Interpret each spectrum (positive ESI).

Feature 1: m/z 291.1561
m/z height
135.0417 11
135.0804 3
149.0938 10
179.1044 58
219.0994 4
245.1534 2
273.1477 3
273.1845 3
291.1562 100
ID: C15H24NaO4+; most likely C15H24O4 as [M+Na]+. No structure assigned. Eluted at 7.9 min.
Peak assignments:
m/z 291.1562 C15H24NaO4+ precursor
m/z 219.0994 C11H16NaO3+ (loss of C4H8O)
m/z 179.1044 C9H16NaO2+ (loss of C6H8O2)
m/z 149.0938 C8H14NaO+ (loss of C7H10O3)
m/z 135.0804 C9H11O+ (loss of C6H13NaO3)
m/z 135.0417 C6H8NaO2+ (loss of C9H16O2)

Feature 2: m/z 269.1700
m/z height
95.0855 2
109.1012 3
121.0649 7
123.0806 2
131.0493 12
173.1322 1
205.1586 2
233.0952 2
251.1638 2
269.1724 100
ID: Small ions: 123.0806 C8H11O+, 121.0649 C8H9O+, 109.1012 C8H13+, 95.0855 C7H11+. Formula: undetermined. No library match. Eluted at 8.6 min.

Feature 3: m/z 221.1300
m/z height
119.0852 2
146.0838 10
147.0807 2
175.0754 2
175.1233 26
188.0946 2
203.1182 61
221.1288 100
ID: C12H17N2O2+; most likely C12H16N2O2 as [M+H]+. No structure assigned. Eluted at 2.4 min.
Peak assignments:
m/z 221.1288 C12H17N2O2+ precursor
m/z 203.1182 C12H15N2O+ (loss of H2O)
m/z 175.1233 C11H15N2+ (loss of CH2O2)
m/z 146.0838 C9H10N2+•

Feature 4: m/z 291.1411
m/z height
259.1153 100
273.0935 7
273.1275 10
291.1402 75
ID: Neutral losses: CH4O to 259.1153. Tentative formulas, best first: C17H23O2S+, score 0.62. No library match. Eluted at 2.7 min.

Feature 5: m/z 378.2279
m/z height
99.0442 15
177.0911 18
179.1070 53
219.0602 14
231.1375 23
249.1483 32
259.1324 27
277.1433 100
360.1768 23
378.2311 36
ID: Best ion formula, uncertain: C21H32NO5+. Eluted at 6.0 min.
Peak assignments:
m/z 378.2311 C21H32NO5+ precursor
m/z 277.1433 C16H21O4+ (loss of C5H11NO)
m/z 259.1324 C16H19O3+ (loss of C5H13NO2)
m/z 249.1483 C15H21O3+ (loss of C6H11NO2)
m/z 231.1375 C15H19O2+ (loss of C6H13NO3)
m/z 179.1070 C11H15O2+ (loss of C10H17NO3)
m/z 177.0911 C11H13O2+
m/z 99.0442 C5H7O2+

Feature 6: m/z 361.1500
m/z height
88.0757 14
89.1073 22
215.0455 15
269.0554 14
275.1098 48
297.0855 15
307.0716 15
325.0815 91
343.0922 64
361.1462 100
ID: Small ions: 89.1073 C4H13N2+, 88.0757 C4H10NO+. Formula: undetermined. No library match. Eluted at 3.9 min.

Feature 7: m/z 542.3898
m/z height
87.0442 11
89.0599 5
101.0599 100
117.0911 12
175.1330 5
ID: C26H56NO10+; most likely C26H52O10 as [M+NH4]+. No structure assigned. Eluted at 9.4 min.
Ranked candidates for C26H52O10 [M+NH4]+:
CC(=O)OCC(C)OCC(C)OCC(C)OCC(C)OCC(C)OCC(C)OCC(C)OCC(C)O (in silico) (0.15)
CC(=O)OCCCOCCCOCCCOCCCOCCCOCCCOCCCOCCCO (0.09)
CC(=O)OC(C)COC(C)COC(C)COC(C)COC(C)COC(C)COC(C)COC(C)CO (in silico) (0.03)
not listed (0.73)
Peak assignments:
m/z 175.1330 C9H19O3+
m/z 117.0911 C6H13O2+
m/z 101.0599 C5H9O2+
m/z 89.0599 C4H9O2+
m/z 87.0442 C4H7O2+

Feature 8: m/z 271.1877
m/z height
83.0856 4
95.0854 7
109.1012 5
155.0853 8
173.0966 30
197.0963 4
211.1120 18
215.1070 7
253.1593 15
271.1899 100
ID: Formula: undetermined. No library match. Eluted at 10.0 min.

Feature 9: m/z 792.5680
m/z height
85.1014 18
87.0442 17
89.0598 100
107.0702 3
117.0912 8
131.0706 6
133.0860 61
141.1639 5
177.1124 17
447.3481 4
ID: [M+NH4]+ of C38H78O15; a weak lead is CCCCCCCCCCOCCOCCOCCOCCOCCOCCOCCOCCOCCOCCOCCOCCOCCOCCO or something close to it. Eluted at 10.2 min.
Ranked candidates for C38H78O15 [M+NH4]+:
CCCCCCCCCCOCCOCCOCCOCCOCCOCCOCCOCCOCCOCCOCCOCCOCCOCCO (0.70)
not listed (0.30)
Peak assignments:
m/z 177.1124 C8H17O4+
m/z 141.1639 C10H21+
m/z 133.0860 C6H13O3+
m/z 131.0706 C6H11O3+
m/z 117.0912 C6H13O2+
m/z 89.0598 C4H9O2+
m/z 87.0442 C4H7O2+
m/z 85.1014 C6H13+

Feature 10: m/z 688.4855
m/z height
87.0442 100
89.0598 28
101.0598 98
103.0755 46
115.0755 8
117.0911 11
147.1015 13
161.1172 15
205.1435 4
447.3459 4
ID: Small ions: 161.1172 C8H17O3+, 147.1015 C7H15O3+, 117.0911 C6H13O2+, 115.0755 C6H11O2+, 103.0755 C5H11O2+, 101.0598 C5H9O2+, 89.0598 C4H9O2+, 87.0442 C4H7O2+. Often a marker: 89.0598 (polyethylene glycol unit); isomers are possible. Formula: undetermined. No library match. Eluted at 9.7 min.

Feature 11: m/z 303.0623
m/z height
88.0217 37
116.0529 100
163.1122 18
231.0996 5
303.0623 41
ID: C10H20N2NaOS3+; most likely C10H20N2OS3 as [M+Na]+. No structure assigned. Another ion of the same compound would help confirm this. Eluted at 9.9 min.
Peak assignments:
m/z 303.0623 C10H20N2NaOS3+ precursor
m/z 231.0996 C10H19N2S2+ (loss of HNaOS)
m/z 116.0529 C5H10NS+ (loss of C5H10NNaOS2)
m/z 88.0217 C3H6NS+

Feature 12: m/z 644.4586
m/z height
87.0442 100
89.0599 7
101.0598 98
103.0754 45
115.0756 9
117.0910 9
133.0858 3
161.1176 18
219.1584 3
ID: Best ion formula, uncertain: C31H66NO12+. This spectrum alone may not be enough to confirm it. Eluted at 9.8 min.
Peak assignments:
m/z 161.1176 C8H17O3+
m/z 117.0910 C6H13O2+
m/z 115.0756 C6H11O2+
m/z 103.0754 C5H11O2+
m/z 101.0598 C5H9O2+
m/z 89.0599 C4H9O2+
m/z 87.0442 C4H7O2+

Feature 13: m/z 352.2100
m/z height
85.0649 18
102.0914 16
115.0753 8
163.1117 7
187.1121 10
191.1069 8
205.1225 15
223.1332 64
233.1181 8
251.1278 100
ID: Small ions: 163.1117 C11H15O+, 115.0753 C6H11O2+, 102.0914 C5H12NO+, 85.0649 C5H9O+. Tentative formulas, best first: C17H31NNaO5+, score 0.18. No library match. Eluted at 5.4 min.

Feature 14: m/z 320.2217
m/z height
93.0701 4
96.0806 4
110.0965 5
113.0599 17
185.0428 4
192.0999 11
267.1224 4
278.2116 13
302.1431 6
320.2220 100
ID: Best ion formula, uncertain: C19H30NO3+. Eluted at 4.6 min.
Ranked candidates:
Dihydrotetrabenazine, COc1cc2c(cc1OC)C1CC(O)C(CC(C)C)CN1CC2 as [M+H]+ (0.05)
6beta-hydroxyandrost-4-ene-3,17-dione, CC12CCC3C(CC(O)C4=CC(=O)CCC43C)C1CCC2=O as [M+NH4]+ (0.04)
formestane, CC12CCC3C(CCC4=C(O)C(=O)CCC43C)C1CCC2=O as [M+NH4]+ (0.03)
not listed (0.88)
Peak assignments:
m/z 320.2220 C19H30NO3+ precursor
m/z 278.2116 C17H28NO2+ (loss of C2H2O)
m/z 113.0599 C6H9O2+
m/z 110.0965 C7H12N+
m/z 96.0806 C6H10N+
m/z 93.0701 C7H9+

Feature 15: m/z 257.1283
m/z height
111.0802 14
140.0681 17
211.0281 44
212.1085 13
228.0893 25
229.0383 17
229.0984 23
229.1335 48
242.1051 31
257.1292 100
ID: Best ion formula, uncertain: C15H17N2O2+. Eluted at 6.4 min.
Peak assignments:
m/z 257.1292 C15H17N2O2+ precursor
m/z 242.1051 C14H14N2O2+•
m/z 229.1335 C14H17N2O+ (loss of CO)
m/z 229.0984 C13H13N2O2+ (loss of C2H4)
m/z 228.0893 C13H12N2O2+•
m/z 111.0802 C7H11O+ (loss of C8H6N2O)

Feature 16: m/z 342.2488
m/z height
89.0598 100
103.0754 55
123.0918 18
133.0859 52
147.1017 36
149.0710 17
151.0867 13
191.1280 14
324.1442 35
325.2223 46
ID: C15H36NO7+; most likely C15H32O7 as [M+NH4]+. No structure assigned. Eluted at 4.4 min.
Peak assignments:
m/z 325.2223 C15H33O7+ (loss of NH3)
m/z 147.1017 C7H15O3+ (loss of C8H21NO4)
m/z 133.0859 C6H13O3+
m/z 103.0754 C5H11O2+
m/z 89.0598 C4H9O2+

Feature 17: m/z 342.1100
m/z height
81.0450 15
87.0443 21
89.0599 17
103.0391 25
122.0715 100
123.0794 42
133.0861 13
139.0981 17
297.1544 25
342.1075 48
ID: Small ions: 139.0981 C6H11N4+, 133.0861 C6H13O3+, 122.0715 C6H8N3+, 103.0391 C4H7O3+, 89.0599 C4H9O2+, 87.0443 C4H7O2+, 81.0450 C4H5N2+. Often a marker: 89.0599 (polyethylene glycol unit); isomers are possible. Formula: undetermined. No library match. Eluted at 3.0 min.

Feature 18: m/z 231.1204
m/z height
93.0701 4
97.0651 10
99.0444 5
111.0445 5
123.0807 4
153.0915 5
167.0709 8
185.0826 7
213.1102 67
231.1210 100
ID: Best ion formula, uncertain: C9H20NaO5+. Eluted at 3.1 min.
Peak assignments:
m/z 231.1210 C9H20NaO5+ precursor
m/z 213.1102 C9H18NaO4+ (loss of H2O)
m/z 153.0915 C9H13O2+ (loss of H7NaO3)
m/z 123.0807 C8H11O+ (loss of CH9NaO4)
m/z 111.0445 C6H7O2+ (loss of C3H13NaO3)
m/z 99.0444 C5H7O2+ (loss of C4H13NaO3)
m/z 97.0651 C6H9O+ (loss of C3H11NaO4)
m/z 93.0701 C7H9+ (loss of C2H11NaO5)

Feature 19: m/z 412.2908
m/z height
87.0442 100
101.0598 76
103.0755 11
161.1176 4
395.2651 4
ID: Tentative formulas, best first: C19H42NO8+, score 0.87. Top candidate: [M+NH4]+ of C19H38O8. Assuming C19H42NO8+: main product ions: 395.2651 C19H39O8+, 161.1176 C8H17O3+, 103.0755 C5H11O2+, 101.0598 C5H9O2+, 87.0442 C4H7O2+. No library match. Eluted at 7.3 min.

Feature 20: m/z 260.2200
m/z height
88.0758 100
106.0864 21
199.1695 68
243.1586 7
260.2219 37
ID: Formula: undetermined. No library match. Eluted at 7.8 min.

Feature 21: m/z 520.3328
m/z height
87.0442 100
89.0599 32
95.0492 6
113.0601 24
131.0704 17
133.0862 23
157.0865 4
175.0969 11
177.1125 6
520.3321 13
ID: [M+NH4]+ of C22H46O12, probably undecaethylene glycol, OCCOCCOCCOCCOCCOCCOCCOCCOCCOCCOCCO. Eluted at 3.8 min.
Ranked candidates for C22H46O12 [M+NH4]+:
undecaethylene glycol, OCCOCCOCCOCCOCCOCCOCCOCCOCCOCCOCCO (0.71)
not listed (0.29)
Peak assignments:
m/z 520.3321 C22H50NO12+ precursor
m/z 177.1125 C8H17O4+ from *CCOCCOCCOCCO
m/z 175.0969 C8H15O4+
m/z 157.0865 C8H13O3+
m/z 133.0862 C6H13O3+ from *CCOCCOCCO
m/z 131.0704 C6H11O3+
m/z 113.0601 C6H9O2+
m/z 95.0492 C6H7O+
m/z 89.0599 C4H9O2+ from *CCOCCO
m/z 87.0442 C4H7O2+

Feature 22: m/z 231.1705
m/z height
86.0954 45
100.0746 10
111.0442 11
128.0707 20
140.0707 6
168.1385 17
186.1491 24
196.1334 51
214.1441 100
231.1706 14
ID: C11H23N2O3+; most likely C11H22N2O3 as [M+H]+. No structure assigned. Eluted at 2.2 min.
Ranked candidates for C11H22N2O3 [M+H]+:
NC(=O)CCCCC(=O)NCCCCCO (in silico) (0.14)
not listed (0.86)
Peak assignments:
m/z 231.1706 C11H23N2O3+ precursor
m/z 214.1441 C11H20NO3+ (loss of NH3)
m/z 196.1334 C11H18NO2+ (loss of H2O + NH3)
m/z 186.1491 C10H20NO2+ (loss of CH3NO)
m/z 168.1385 C10H18NO+ (loss of CH5NO2)
m/z 128.0707 C6H10NO2+ (loss of C5H13NO)
m/z 111.0442 C6H7O2+ (loss of C5H16N2O)

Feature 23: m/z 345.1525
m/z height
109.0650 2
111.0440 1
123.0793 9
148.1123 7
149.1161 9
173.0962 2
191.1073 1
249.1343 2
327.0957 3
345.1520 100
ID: Small ions: 148.1123 C10H14N+, 111.0440 C6H7O2+, 109.0650 C7H9O+. Formula: undetermined. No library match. Eluted at 4.2 min.

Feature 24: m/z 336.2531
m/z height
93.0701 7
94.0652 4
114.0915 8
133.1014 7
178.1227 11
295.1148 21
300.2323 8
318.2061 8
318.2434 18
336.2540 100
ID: The ion is C20H34NO3+. Eluted at 3.9 min.
Peak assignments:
m/z 336.2540 C20H34NO3+ precursor
m/z 318.2434 C20H32NO2+ (loss of H2O)
m/z 300.2323 C20H30NO+ (loss of 2 H2O)
m/z 178.1227 C11H16NO+ (loss of C9H18O2)
m/z 133.1014 C10H13+
m/z 114.0915 C6H12NO+
m/z 94.0652 C6H8N+
m/z 93.0701 C7H9+

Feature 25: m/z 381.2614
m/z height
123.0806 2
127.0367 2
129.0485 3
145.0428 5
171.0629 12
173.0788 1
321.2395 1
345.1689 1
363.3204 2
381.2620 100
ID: C20H38NaO5+; most likely C20H38O5 as [M+Na]+. No structure assigned. Another ion of the same compound would help confirm this. Eluted at 9.7 min.
Peak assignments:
m/z 381.2620 C20H38NaO5+ precursor
m/z 321.2395 C18H34NaO3+ (loss of C2H4O2)
m/z 173.0788 C6H14NaO4+
m/z 171.0629 C6H12NaO4+
m/z 127.0367 C4H8NaO3+
m/z 123.0806 C8H11O+

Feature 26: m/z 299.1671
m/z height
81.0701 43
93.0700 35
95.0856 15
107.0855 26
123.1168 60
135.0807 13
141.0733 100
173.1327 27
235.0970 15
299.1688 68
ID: Tentative formulas, best first: C16H27O3S+, score 0.67. Assuming C16H27O3S+: peaks explained: 173.1327 C13H17+, 141.0733 C8H13S+, 135.0807 C9H11O+, 123.1168 C9H15+, 107.0855 C8H11+, 95.0856 C7H11+, 93.0700 C7H9+, 81.0701 C6H9+. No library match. Eluted at 4.3 min.

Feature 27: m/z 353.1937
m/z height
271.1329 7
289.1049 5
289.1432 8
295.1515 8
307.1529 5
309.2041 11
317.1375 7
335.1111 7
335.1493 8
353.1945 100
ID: C17H30NaO6+; most likely C17H30O6 as [M+Na]+. No structure assigned. Eluted at 4.8 min.
Peak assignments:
m/z 353.1945 C17H30NaO6+ precursor
m/z 309.2041 C16H30NaO4+ (loss of CO2)
m/z 307.1529 C15H24NaO5+ (loss of C2H6O)
m/z 295.1515 C14H24NaO5+ (loss of C3H6O)

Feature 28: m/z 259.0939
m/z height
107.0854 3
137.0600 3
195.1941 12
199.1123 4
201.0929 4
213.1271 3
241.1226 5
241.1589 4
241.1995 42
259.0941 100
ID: The ion is C13H16NaO4+. Another ion of the same compound would help confirm this. Eluted at 8.1 min.

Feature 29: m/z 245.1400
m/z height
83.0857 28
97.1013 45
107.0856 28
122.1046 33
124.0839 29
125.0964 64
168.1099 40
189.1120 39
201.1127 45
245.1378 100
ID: Small ions: 125.0964 C8H13O+, 107.0856 C8H11+, 97.1013 C7H13+, 83.0857 C6H11+. Formula: undetermined. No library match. Eluted at 5.0 min.

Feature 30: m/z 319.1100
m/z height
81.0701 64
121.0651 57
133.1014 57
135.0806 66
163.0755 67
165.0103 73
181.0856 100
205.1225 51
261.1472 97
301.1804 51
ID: Small ions: 135.0806 C9H11O+, 133.1014 C10H13+, 121.0651 C8H9O+, 81.0701 C6H9+. Formula: undetermined. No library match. Eluted at 8.3 min.

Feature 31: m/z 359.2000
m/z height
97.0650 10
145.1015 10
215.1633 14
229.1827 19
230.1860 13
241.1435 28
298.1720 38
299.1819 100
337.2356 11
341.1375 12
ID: Small ions: 145.1015 C11H13+, 97.0650 C6H9O+. Formula: undetermined. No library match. Eluted at 6.5 min.

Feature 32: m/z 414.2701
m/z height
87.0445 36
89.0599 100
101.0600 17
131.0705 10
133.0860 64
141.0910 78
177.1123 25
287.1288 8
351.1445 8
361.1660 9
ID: C18H40NO9+; most likely C18H36O9 as [M+NH4]+. No structure assigned. Eluted at 5.2 min.
Peak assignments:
m/z 177.1123 C8H17O4+
m/z 141.0910 C8H13O2+
m/z 133.0860 C6H13O3+
m/z 131.0705 C6H11O3+
m/z 101.0600 C5H9O2+
m/z 89.0599 C4H9O2+
m/z 87.0445 C4H7O2+

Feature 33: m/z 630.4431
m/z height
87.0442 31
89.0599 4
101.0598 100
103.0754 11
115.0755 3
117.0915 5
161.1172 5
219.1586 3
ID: C30H64NO12+; most likely C30H60O12 as [M+NH4]+. No structure assigned. Eluted at 9.3 min.
Peak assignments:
m/z 161.1172 C8H17O3+
m/z 117.0915 C6H13O2+
m/z 103.0754 C5H11O2+
m/z 101.0598 C5H9O2+
m/z 87.0442 C4H7O2+

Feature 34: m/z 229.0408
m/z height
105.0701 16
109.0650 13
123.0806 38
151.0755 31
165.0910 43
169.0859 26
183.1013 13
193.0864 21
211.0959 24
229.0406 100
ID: Formula: undetermined. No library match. Eluted at 3.7 min.

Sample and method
Species: Pseudo-nitzschia subpacifica
Acquired on: Q-Exactive
Material: culture dissolved organic matter
Extract: filtered (DOM)
Project: Pseudonitzschia Metabolomes
